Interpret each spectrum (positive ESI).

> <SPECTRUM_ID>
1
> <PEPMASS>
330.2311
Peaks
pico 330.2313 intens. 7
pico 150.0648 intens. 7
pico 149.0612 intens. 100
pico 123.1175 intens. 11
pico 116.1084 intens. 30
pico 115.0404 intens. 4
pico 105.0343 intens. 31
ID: Candidate ion formulas, none certain: C16H33N3O2P+ 0.47. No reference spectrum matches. Eluted at 2.9 min.

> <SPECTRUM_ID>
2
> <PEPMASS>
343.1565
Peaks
pico 185.0823 intens. 19 (C9H13O4+ loss of C11H10O)
pico 164.0806 intens. 7
pico 163.0765 intens. 83 (C10H11O2+ loss of C10H12O3)
pico 154.0632 intens. 6
pico 153.0559 intens. 16 (C8H9O3+ loss of C12H14O2)
pico 125.0608 intens. 6 (C7H9O2+)
pico 106.0385 intens. 10
pico 105.0344 intens. 100 (C7H5O+)
ID: Likely Di(propylene glycol) dibenzoate, CC(COCC(C)OC(=O)c1ccccc1)OC(=O)c1ccccc1 or a close isomer (C20H22O5, [M+H]+). Eluted at 2.3 min.
Ranked candidates for C20H22O5 [M+H]+: Di(propylene glycol) dibenzoate, CC(COCC(C)OC(=O)c1ccccc1)OC(=O)c1ccccc1 (41%); 2-(2-benzoyloxypropoxy)propyl benzoate, CC(COC(=O)c1ccccc1)OCC(C)OC(=O)c1ccccc1 (19%); 3-(3-benzoyloxypropoxy)propyl benzoate, O=C(OCCCOCCCOC(=O)c1ccccc1)c1ccccc1 (9%); 2-(1-benzoyloxypropan-2-yloxy)propyl benzoate, CC(COC(=O)c1ccccc1)OC(C)COC(=O)c1ccccc1 (7%); other (24%)

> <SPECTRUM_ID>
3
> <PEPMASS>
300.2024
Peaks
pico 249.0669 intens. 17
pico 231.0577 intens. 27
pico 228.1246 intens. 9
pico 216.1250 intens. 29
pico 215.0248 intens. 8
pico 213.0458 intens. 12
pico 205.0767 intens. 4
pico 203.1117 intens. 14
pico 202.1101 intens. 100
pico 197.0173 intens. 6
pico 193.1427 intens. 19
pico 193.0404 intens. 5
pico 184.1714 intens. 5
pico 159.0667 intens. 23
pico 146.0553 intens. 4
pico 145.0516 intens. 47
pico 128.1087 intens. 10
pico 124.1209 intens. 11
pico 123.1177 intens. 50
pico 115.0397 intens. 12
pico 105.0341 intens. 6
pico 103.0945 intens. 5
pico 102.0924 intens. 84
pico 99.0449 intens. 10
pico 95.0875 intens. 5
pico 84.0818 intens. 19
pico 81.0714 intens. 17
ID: Reads as magnesium adduct ion (MgC12H31NO4Na+). Eluted at 3.0 min.

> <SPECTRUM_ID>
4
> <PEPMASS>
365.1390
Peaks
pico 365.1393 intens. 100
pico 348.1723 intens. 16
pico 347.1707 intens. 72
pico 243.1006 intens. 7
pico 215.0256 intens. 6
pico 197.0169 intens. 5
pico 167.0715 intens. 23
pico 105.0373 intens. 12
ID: Ion formula probably C20H22NaO5+. Another ion of the same compound would help confirm this. Eluted at 2.4 min.

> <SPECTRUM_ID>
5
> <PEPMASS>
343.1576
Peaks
pico 211.0765 intens. 7 (C14H11O2+ loss of C6H12O3)
pico 181.0519 intens. 13 (C9H9O4+ loss of C11H14O)
pico 164.0793 intens. 12
pico 163.0774 intens. 93 (C10H11O2+ loss of C10H12O3)
pico 106.0377 intens. 7
pico 105.0346 intens. 100 (C7H5O+)
ID: [M+H]+ of C20H22O5; best candidate, uncertain: Di(propylene glycol) dibenzoate, CC(COCC(C)OC(=O)c1ccccc1)OC(=O)c1ccccc1. Class: Benzene and substituted derivatives. Eluted at 3.1 min.
Ranked candidates for C20H22O5 [M+H]+: Di(propylene glycol) dibenzoate, CC(COCC(C)OC(=O)c1ccccc1)OC(=O)c1ccccc1 (59%); 2-(2-benzoyloxypropoxy)propyl benzoate, CC(COC(=O)c1ccccc1)OCC(C)OC(=O)c1ccccc1 (11%); 3-(3-benzoyloxypropoxy)propyl benzoate, O=C(OCCCOCCCOC(=O)c1ccccc1)c1ccccc1 (10%); 2-(1-benzoyloxypropan-2-yloxy)propyl benzoate, CC(COC(=O)c1ccccc1)OC(C)COC(=O)c1ccccc1 (9%); other (11%)

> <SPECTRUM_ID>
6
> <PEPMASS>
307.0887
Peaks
pico 307.0886 intens. 80 (C13H15N4O3S+ (precursor))
pico 242.1127 intens. 7
pico 241.1105 intens. 64 (C13H13N4O+ loss of H2O2S)
pico 213.1144 intens. 14 (C12H13N4+ loss of CH2O3S)
pico 205.0460 intens. 6
pico 204.0452 intens. 77 (C6H10N3O3S+ loss of C7H5N)
pico 186.0352 intens. 9
pico 184.0079 intens. 43 (C7H6NO3S+ from *S(=O)(=O)c1ccc(NC=O)cc1)
pico 148.0512 intens. 54 (C7H6N3O+ loss of C6H9NO2S)
pico 137.0420 intens. 4
pico 136.0411 intens. 30
pico 125.0730 intens. 4 (C6H9N2O+ loss of C7H6N2O2S)
pico 124.0882 intens. 100 (C6H10N3+ from *Nc1nc(C)cc(C)n1)
pico 123.0799 intens. 70 (C8H11O+ loss of C5H4N4O2S)
pico 122.0683 intens. 8
pico 120.0446 intens. 55 (C7H6NO+ from *c1ccc(NC=O)cc1)
pico 108.0450 intens. 21 (C6H6NO+ loss of C7H9N3O2S)
pico 105.0368 intens. 8 (C4H9OS+)
pico 96.0685 intens. 18
pico 95.0608 intens. 6 (C5H7N2+)
pico 93.0338 intens. 17 (C6H5O+)
pico 92.0510 intens. 5 (C6H6N+)
ID: Likely Cc1cc(C)nc(NS(=O)(=O)c2ccc(NC=O)cc2)n1 (C13H14N4O3S, [M+H]+). Class: Benzene and substituted derivatives. Eluted at 2.6 min.
Ranked candidates for C13H14N4O3S [M+H]+: Cc1cc(C)nc(NS(=O)(=O)c2ccc(NC=O)cc2)n1 (72%); other (28%)

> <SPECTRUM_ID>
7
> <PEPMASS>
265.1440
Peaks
pico 265.1436 intens. 42 (C15H21O4+ (precursor))
pico 249.1100 intens. 7 (C14H17O4+ loss of CH4)
pico 215.0237 intens. 26
pico 209.1111 intens. 6
pico 208.1030 intens. 5
pico 207.1016 intens. 100 (C12H15O3+ loss of C3H6O)
pico 201.0423 intens. 9
pico 197.0177 intens. 8
pico 189.0899 intens. 6 (C12H13O2+ loss of C3H8O2)
pico 186.0714 intens. 6
pico 179.0026 intens. 11
pico 159.0839 intens. 6
pico 158.0748 intens. 5
pico 105.0714 intens. 5 (C8H9+ loss of C7H12O4)
pico 105.0331 intens. 21 (C7H5O+ loss of C8H16O3)
ID: Ion formula probably C15H21O4+. Eluted at 3.0 min.

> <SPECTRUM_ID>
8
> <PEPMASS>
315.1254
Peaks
pico 150.0644 intens. 10
pico 149.0612 intens. 100 (C9H9O2+ loss of C9H10O3)
pico 123.1182 intens. 4
pico 105.0346 intens. 34 (C7H5O+)
pico 102.0923 intens. 11
ID: Likely Diethylene glycol dibenzoate, O=C(OCCOCCOC(=O)c1ccccc1)c1ccccc1 or a close isomer (C18H18O5, [M+H]+). Eluted at 2.3 min.
Ranked candidates for C18H18O5 [M+H]+: Diethylene glycol dibenzoate, O=C(OCCOCCOC(=O)c1ccccc1)c1ccccc1 (48%); other (52%)

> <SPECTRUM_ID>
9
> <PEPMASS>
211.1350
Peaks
pico 150.0631 intens. 4
pico 149.0606 intens. 52 (C9H9O2+ loss of C3H10O)
pico 135.0818 intens. 6 (C9H11O+ loss of C3H8O2)
pico 106.0391 intens. 5
pico 105.0350 intens. 100 (C7H5O+ loss of C5H14O2)
pico 99.0450 intens. 9 (C5H7O2+ loss of C7H12O)
pico 95.0495 intens. 23 (C6H7O+ loss of C6H12O2)
pico 91.0556 intens. 6 (C7H7+ loss of C5H12O3)
pico 77.0382 intens. 7 (C6H5+ loss of C6H14O3)
ID: Ion formula probably C12H19O3+. A better scan would help confirm this. Eluted at 2.6 min.

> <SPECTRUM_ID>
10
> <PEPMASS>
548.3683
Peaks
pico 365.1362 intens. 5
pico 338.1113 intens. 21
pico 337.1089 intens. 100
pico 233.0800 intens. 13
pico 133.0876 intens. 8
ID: The ion is C24H54NO12+. A better scan would help confirm this. Much of the strong signal is not assigned to this ion. Eluted at 3.2 min.

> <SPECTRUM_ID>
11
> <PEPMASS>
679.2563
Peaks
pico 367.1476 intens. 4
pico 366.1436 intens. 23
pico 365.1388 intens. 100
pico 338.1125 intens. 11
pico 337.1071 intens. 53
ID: Candidate ion formulas, none certain: C33H43O15+ 0.28; C31H44NaO15+ 0.10. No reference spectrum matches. Eluted at 2.3 min.

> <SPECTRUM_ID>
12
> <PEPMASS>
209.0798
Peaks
pico 149.0612 intens. 43 (C9H9O2+ loss of C2H4O2)
pico 149.0231 intens. 5 (C8H5O3+ loss of C3H8O)
pico 105.0344 intens. 100 (C7H5O+ loss of C4H8O3)
pico 95.0498 intens. 14 (C6H7O+ loss of C5H6O3)
pico 91.0549 intens. 5 (C7H7+ loss of C4H6O4)
pico 77.0416 intens. 5
ID: Ion C11H13O4+, likely [M+H]+ of C11H12O4; structure open. A better scan would help confirm this. Eluted at 2.4 min.

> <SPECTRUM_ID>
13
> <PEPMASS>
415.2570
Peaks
pico 249.0697 intens. 9
pico 239.1276 intens. 17
pico 233.0822 intens. 6
pico 231.0585 intens. 6
pico 228.1245 intens. 8
pico 216.1262 intens. 29
pico 203.1146 intens. 9
pico 202.1102 intens. 100
pico 177.1135 intens. 23 (C8H17O4+)
pico 162.0789 intens. 5
pico 159.0702 intens. 7
pico 149.0636 intens. 6
pico 145.0503 intens. 30 (C6H9O4+)
pico 143.1064 intens. 4 (C8H15O2+)
pico 133.0876 intens. 57 (C6H13O3+)
pico 123.1190 intens. 17 (C9H15+)
pico 115.0417 intens. 7
pico 105.0333 intens. 9 (C7H5O+)
pico 102.0931 intens. 6
pico 89.0606 intens. 93 (C4H9O2+)
pico 87.0459 intens. 10 (C4H7O2+)
pico 84.0820 intens. 9
pico 81.0708 intens. 5 (C6H9+)
ID: The ion is C18H39O10+. Class: Organooxygen compounds. Eluted at 3.0 min.

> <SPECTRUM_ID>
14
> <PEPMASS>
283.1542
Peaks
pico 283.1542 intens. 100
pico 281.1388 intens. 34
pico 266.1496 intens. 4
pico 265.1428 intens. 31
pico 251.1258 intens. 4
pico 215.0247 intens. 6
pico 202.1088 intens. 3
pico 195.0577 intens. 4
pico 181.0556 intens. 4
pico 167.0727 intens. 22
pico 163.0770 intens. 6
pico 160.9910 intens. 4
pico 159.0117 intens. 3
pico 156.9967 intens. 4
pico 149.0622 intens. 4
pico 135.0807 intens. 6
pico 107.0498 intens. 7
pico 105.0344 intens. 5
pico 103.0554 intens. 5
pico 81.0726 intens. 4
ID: Ion formula probably C15H23O5+. A better scan would help confirm this. Eluted at 2.8 min.

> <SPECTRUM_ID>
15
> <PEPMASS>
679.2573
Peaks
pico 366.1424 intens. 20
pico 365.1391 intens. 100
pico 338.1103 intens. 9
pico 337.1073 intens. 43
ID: Candidate ion formulas, none certain: C31H44NaO15+ 0.11; C28H43N2O17+ 0.10. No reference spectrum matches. Eluted at 3.1 min.

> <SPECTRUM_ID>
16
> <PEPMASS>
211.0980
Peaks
pico 194.0592 intens. 4
pico 179.0356 intens. 7
pico 167.0695 intens. 11 (C9H11O3+ loss of C2H4O)
pico 151.0417 intens. 5
pico 149.0617 intens. 44 (C9H9O2+ from *CCOC(=O)c1ccccc1)
pico 135.0809 intens. 8 (C9H11O+ loss of C2H4O3)
pico 107.0451 intens. 4
pico 106.0382 intens. 7
pico 105.0347 intens. 100 (C7H5O+ benzoyl)
pico 95.0510 intens. 11 (C6H7O+ loss of C5H8O3)
pico 77.0403 intens. 8 (C6H5+ phenyl)
ID: Likely 2-(2-Hydroxyethoxy)ethyl benzoate, O=C(OCCOCCO)c1ccccc1 (C11H14O4, [M+H]+). Class: Benzene and substituted derivatives. Eluted at 2.5 min.
Ranked candidates for C11H14O4 [M+H]+: 2-(2-Hydroxyethoxy)ethyl benzoate, O=C(OCCOCCO)c1ccccc1 (72%); other (28%)

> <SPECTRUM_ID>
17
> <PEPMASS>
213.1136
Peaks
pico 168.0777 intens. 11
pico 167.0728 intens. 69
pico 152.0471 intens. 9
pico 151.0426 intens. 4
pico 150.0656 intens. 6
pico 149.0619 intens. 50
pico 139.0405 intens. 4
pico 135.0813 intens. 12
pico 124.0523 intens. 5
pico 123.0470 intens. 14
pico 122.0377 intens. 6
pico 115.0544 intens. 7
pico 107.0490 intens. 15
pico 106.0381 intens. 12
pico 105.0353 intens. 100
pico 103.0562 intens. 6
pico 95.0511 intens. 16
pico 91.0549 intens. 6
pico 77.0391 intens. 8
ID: Ion C11H17O4+, likely [M+H]+ of C11H16O4; structure open. Eluted at 2.5 min.

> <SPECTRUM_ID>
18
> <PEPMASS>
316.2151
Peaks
pico 316.2157 intens. 4 (C16H30NO5+ (precursor))
pico 150.0646 intens. 12
pico 149.0612 intens. 100 (C9H9O2+ loss of C7H21NO3)
pico 123.1182 intens. 8 (C9H15+ loss of C7H15NO5)
pico 106.0384 intens. 4
pico 105.0344 intens. 38 (C7H5O+)
pico 102.0920 intens. 22 (C5H12NO+)
ID: Ion C16H30NO5+, likely [M+H]+ of C16H29NO5; structure open. A better scan would help confirm this. Eluted at 2.3 min.
Ranked candidates for C16H29NO5 [M+H]+: COC(=O)CCC(=O)OCCN1C(C)(C)CC(O)CC1(C)C (9%); CC1(C)CC(OC(=O)CCCC(=O)O)CC(C)(C)N1CCO (in silico) (3%); other (88%)

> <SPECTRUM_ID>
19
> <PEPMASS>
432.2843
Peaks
pico 415.2555 intens. 19 (C18H39O10+ loss of NH3)
pico 371.2334 intens. 5
pico 177.1138 intens. 40 (C8H17O4+ from *CCOCCOCCOCCO)
pico 134.0905 intens. 8
pico 133.0872 intens. 100 (C6H13O3+ from *CCOCCOCCO)
pico 105.0345 intens. 7 (C7H5O+)
pico 89.0606 intens. 90 (C4H9O2+ from *CCOCCO)
pico 87.0454 intens. 4 (C4H7O2+)
ID: Likely Nonaethylene glycol, OCCOCCOCCOCCOCCOCCOCCOCCOCCO (C18H38O10, [M+NH4]+). Class: Organooxygen compounds. Eluted at 3.0 min.
Ranked candidates for C18H38O10 [M+NH4]+: Nonaethylene glycol, OCCOCCOCCOCCOCCOCCOCCOCCOCCO (86%); other (14%)

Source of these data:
Organism listed for the study: Homo sapiens
Acquired on: maXis
Preparation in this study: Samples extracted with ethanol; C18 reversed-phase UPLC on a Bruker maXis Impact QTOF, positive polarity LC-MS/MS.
This injection: method: C18 RP-UPLC maXis Impact positive mode
Accession: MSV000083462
